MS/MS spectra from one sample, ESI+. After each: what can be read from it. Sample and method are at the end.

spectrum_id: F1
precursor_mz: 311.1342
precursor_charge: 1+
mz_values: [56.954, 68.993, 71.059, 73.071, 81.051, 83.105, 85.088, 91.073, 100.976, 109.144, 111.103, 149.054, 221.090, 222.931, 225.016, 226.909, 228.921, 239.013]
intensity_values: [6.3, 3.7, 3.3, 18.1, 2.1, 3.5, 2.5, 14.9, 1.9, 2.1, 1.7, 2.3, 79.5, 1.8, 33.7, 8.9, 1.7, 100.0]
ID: Reads as siloxane background ion. A better scan would help confirm this. Retention time: 47.4 min.

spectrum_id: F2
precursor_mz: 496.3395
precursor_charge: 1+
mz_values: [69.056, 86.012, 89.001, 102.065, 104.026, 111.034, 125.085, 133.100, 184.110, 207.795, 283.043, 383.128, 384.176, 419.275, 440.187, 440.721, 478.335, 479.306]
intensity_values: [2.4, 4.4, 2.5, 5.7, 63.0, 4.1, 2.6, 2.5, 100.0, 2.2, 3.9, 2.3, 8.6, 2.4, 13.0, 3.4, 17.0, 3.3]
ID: Ion formula probably C24H51NO7P+. Retention time: 47.4 min.
Peaks: 184.110 = C6H19NO3P+

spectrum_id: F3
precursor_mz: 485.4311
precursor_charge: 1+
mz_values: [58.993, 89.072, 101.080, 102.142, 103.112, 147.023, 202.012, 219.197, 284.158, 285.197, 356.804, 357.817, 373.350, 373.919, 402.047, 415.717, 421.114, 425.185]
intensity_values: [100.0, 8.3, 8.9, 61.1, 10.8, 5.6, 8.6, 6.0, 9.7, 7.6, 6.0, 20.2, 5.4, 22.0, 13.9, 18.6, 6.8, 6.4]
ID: Ion formula probably C28H57N2O4+. Another ion of the same compound would help confirm this. Much of the strong signal is not assigned to this ion. Retention time: 47.4 min.

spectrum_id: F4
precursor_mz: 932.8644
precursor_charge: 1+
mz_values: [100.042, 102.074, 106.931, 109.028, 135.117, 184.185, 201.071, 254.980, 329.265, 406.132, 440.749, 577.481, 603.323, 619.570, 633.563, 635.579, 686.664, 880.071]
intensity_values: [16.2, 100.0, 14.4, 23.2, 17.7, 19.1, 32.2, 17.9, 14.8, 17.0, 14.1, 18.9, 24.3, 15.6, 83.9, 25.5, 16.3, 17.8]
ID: Ion formula probably C59H114NO6+. Much of the strong signal is not assigned to this ion. Retention time: 47.4 min.

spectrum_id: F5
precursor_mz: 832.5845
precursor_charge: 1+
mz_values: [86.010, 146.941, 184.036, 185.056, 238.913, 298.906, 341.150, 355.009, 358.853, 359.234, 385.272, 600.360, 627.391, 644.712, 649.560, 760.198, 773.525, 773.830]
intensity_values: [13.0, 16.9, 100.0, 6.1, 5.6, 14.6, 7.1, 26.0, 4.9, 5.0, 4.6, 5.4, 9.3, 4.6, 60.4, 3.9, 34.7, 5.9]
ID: A weak lead: PC 40:7, C48H82NO8P, [M+H]+. Retention time: 47.4 min.

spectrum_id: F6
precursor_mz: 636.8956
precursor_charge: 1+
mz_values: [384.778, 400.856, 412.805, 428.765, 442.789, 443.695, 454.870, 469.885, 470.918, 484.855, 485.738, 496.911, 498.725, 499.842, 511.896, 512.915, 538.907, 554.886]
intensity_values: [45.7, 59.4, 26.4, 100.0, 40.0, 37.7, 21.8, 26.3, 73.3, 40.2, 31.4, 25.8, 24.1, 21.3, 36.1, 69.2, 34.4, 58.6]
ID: Reads as inorganic or metal-containing ion. Retention time: 47.4 min.

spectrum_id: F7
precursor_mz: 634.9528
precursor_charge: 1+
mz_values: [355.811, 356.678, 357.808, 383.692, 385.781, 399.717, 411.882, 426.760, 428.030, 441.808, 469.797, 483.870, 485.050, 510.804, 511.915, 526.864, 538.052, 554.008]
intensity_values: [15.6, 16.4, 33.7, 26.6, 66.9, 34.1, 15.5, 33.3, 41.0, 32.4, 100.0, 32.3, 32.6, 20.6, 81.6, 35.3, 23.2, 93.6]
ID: Reads as inorganic or metal-containing ion. Retention time: 47.4 min.

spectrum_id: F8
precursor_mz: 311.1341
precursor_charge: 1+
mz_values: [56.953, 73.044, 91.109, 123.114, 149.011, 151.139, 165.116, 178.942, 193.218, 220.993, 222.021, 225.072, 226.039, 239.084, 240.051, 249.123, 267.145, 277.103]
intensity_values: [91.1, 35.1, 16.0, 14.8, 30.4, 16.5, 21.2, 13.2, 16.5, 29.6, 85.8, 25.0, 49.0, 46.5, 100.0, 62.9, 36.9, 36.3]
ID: Reads as siloxane background ion. A better scan would help confirm this. Retention time: 47.4 min.

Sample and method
Species: Homo sapiens
Instrument: Orbitrap Eclipse
Material: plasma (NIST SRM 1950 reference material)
Method: MS/MS in quadrupole linear ion trap
Study: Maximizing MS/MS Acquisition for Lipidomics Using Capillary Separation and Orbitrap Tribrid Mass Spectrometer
